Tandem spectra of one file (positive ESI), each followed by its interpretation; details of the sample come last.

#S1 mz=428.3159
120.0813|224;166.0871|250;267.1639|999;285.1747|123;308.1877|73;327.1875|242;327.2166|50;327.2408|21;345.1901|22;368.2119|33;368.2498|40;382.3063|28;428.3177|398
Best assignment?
Formula candidates: C27H42NO3+ 0.62. The first would be C27H41NO3 as [M+H]+. If C27H42NO3+: assigned ions: 166.0871 C9H12NO2+, 120.0813 C8H10N+. Elutes at 92 s.

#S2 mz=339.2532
69.0703|31;81.0710|28;98.9795|31;121.1047|34;125.0937|51;127.0890|26;139.0892|72;162.0568|39;199.1543|22;239.1733|36;256.9644|119;275.1998|98 C18H27O2+ (loss of C2H8O2);279.0136|51;279.1649|26;279.1826|38;293.2105|999 C18H29O3+ (loss of C2H6O);321.0955|41;321.1743|55;321.2395|82;321.2507|40;339.2552|510 C20H35O4+ precursor
Annotation?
C20H35O4+; most likely C20H34O4 as [M+H]+. No structure assigned. Confidence 0.79. Elutes at 95 s.

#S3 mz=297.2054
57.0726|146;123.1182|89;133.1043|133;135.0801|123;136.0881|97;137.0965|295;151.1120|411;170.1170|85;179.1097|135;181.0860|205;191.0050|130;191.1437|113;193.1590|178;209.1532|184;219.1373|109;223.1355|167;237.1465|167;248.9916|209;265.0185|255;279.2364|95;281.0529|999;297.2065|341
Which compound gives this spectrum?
Ion formula probably C17H29O4+. Elutes at 92 s.

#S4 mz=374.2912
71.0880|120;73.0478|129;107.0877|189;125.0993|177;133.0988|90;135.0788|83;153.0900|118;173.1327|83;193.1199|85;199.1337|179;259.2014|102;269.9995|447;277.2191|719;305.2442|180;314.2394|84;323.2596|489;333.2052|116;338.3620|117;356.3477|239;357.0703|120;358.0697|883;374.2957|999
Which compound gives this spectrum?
Low-mass fragments fit 173.1327 C13H17+. Elutes at 89 s.

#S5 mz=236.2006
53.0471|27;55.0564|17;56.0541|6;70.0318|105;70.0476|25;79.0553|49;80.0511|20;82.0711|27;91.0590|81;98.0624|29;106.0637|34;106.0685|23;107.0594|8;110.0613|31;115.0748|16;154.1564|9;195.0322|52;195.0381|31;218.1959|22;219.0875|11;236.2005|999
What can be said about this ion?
Ion formula probably C15H26NO+. Elutes at 94 s.

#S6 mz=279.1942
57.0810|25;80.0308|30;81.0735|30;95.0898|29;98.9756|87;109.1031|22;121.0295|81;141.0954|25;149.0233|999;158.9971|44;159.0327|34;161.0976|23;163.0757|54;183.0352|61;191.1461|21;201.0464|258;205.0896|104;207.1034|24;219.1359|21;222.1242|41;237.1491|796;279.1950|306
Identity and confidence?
Formula candidates: C17H27O3+ 0.31. Mass differences fit C3H6 to 237.1491. Elutes at 92 s.

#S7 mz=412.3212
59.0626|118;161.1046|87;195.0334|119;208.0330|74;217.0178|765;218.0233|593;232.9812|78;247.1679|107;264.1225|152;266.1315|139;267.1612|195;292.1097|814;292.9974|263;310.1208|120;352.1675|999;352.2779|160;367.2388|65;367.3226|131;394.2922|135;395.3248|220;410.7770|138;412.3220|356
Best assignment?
Ion formula probably C27H42NO2+. Elutes at 90 s.

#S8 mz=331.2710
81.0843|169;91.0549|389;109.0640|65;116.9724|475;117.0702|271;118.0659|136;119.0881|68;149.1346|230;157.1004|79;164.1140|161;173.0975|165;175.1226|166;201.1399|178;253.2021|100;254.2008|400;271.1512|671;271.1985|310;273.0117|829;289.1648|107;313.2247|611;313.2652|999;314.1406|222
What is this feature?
Low-mass fragments fit 118.0659 C8H8N+, 117.0702 C9H9+, 91.0549 C7H7+. Elutes at 94 s.

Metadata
Study organism: Homo sapiens/Rattus norvegicus
Method: QTOF positive mode
Data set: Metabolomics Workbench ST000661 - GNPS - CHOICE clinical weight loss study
